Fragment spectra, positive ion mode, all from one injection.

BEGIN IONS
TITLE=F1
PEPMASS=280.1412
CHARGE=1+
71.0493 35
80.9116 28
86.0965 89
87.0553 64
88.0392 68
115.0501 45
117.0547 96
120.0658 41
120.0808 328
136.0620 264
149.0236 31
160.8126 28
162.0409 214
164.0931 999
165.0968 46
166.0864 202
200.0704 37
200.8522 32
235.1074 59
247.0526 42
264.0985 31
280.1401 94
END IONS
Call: By mass alone: 164.0931 C7H10N5+, 162.0409 C6H4N5O+, 136.0620 C5H6N5+, 120.0808 C8H10N+, 117.0547 C5H9O3+, 88.0392 C3H6NO2+, 87.0553 C3H7N2O+, 86.0965 C5H12N+. Possible markers: 136.0620 (protonated adenine), 120.0808 (phenylalanine immonium). tR 65 s.

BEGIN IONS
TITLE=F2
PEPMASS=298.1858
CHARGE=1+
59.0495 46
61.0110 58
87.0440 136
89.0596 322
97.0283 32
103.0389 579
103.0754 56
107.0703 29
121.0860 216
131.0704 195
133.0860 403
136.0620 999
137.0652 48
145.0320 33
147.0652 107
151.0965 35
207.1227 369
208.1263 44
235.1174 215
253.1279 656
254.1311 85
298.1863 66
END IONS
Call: C12H28NO7+; most likely C12H24O7 as [M+NH4]+. No structure assigned. A better scan would help confirm this. Estimated probability 0.91. tR 63 s.
Candidates for C12H24O7 [M+NH4]+, with the chance of each: 43% CCOC(=O)COCCOCCOCCOCCO | 57% not listed
Peak formulas, by exact mass: 298.1863: precursor | 253.1279: C10H21O7+ (C2H7N lost) | 235.1174: C10H19O6+ (C2H9NO lost) | 207.1227: C9H19O5+ (C3H9NO2 lost) | 147.0652: C6H11O4+ | 133.0860: C6H13O3+ | 131.0704: C6H11O3+ | 121.0860: C5H13O3+ | 103.0754: C5H11O2+ | 103.0389: C4H7O3+ | 89.0596: C4H9O2+ | 87.0440: C4H7O2+ | 59.0495: C3H7O+

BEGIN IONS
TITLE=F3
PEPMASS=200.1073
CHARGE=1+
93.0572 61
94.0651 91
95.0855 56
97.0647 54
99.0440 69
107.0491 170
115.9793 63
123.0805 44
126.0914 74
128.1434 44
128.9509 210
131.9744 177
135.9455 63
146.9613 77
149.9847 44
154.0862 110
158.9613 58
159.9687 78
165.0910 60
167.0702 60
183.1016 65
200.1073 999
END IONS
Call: C13H14NO+; most likely C13H13NO as [M+H]+. No structure assigned. tR 63 s.

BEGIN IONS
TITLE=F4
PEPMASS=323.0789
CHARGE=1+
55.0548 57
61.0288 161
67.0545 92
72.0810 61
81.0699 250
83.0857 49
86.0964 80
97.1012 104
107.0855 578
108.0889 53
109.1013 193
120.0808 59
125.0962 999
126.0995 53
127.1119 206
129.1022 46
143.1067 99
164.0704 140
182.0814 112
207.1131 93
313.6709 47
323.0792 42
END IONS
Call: By mass alone: 143.1067 C8H15O2+, 127.1119 C8H15O+, 125.0962 C8H13O+, 120.0808 C8H10N+, 109.1013 C8H13+, 107.0855 C8H11+, 97.1012 C7H13+, 86.0964 C5H12N+, 81.0699 C6H9+, 72.0810 C4H10N+, 67.0545 C5H7+, 61.0288 C2H5O2+. Candidate ion formulas, none certain: C15H16ClN2O4+ (88% of fragment height). tR 61 s.

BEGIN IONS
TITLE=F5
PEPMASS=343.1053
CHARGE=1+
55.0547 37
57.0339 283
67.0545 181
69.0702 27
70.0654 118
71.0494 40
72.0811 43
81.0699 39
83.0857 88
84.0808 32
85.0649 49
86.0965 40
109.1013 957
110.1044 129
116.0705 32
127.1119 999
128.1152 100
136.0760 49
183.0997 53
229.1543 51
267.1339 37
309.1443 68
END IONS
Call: By mass alone: 127.1119 C8H15O+, 109.1013 C8H13+, 83.0857 C6H11+, 70.0654 C4H8N+, 67.0545 C5H7+, 57.0339 C3H5O+. Candidate ion formulas, none certain: C14H20N2O6P+ (79% of fragment height); C19H16N2NaO3+ (80% of fragment height). tR 59 s.

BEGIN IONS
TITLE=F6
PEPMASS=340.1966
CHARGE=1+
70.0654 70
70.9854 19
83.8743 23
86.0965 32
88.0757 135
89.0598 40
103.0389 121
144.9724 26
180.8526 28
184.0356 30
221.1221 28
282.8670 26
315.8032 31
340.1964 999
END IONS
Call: By mass alone: 103.0389 C4H7O3+, 89.0598 C4H9O2+, 88.0757 C4H10NO+, 86.0965 C5H12N+, 70.0654 C4H8N+. Possible markers: 89.0598 (polyethylene glycol unit), 86.0965 (leucine or isoleucine immonium), 70.0654 (proline immonium). Candidate ion formulas, none certain: C14H30NO8+ (51% of fragment height). tR 70 s.

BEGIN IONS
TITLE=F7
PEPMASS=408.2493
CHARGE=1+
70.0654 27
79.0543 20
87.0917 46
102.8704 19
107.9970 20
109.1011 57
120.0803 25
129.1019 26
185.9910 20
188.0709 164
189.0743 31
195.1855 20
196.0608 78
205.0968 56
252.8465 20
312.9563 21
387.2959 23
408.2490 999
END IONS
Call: Candidate ion formulas, none certain: C21H34N3O5+ (68% of fragment height). If right, neutral C21H33N3O5, [M+H]+. If C21H34N3O5+: fragment formulas: 205.0968 C11H13N2O2+, 196.0608 C9H10NO4+, 195.1855 C12H23N2+, 188.0709 C11H10NO2+, 129.1019 C6H13N2O+, 120.0803 C8H10N+, 109.1011 C8H13+, 87.0917 C4H11N2+, 79.0543 C6H7+, 70.0654 C4H8N+. tR 63 s.

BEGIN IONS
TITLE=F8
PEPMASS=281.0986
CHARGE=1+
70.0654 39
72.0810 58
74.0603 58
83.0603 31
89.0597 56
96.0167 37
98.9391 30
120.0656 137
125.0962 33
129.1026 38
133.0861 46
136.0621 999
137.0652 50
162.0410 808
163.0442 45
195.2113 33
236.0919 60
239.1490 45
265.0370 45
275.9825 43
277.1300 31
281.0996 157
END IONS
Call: [M+H]+ of C10H12N6O4; best candidate, uncertain: 3-hydroxy-2-(7H-purin-6-ylcarbamoylamino)butanoic acid, CC(O)C(NC(=O)Nc1ncnc2nc[nH]c12)C(=O)O. Estimated probability 0.64. tR 58 s.
Candidates for C10H12N6O4 [M+H]+, with the chance of each: 64% 3-hydroxy-2-(7H-purin-6-ylcarbamoylamino)butanoic acid, CC(O)C(NC(=O)Nc1ncnc2nc[nH]c12)C(=O)O | 36% not listed
Peak formulas, by exact mass: 281.0996: precursor | 162.0410: C6H4N5O+ | 136.0621: C5H6N5+ | 120.0656: C4H10NO3+ | 89.0597: C4H9O2+ | 74.0603: C3H8NO+ | 72.0810: C4H10N+

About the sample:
Organism: Homo sapiens
Acquired on: Q Exactive
Material: stool
Method: positive mode, Q Exactive
Clinical group: schizophrenia
Title: Schizophrenia and aging study
Keywords: Metabolomics, Stool, LC/MS
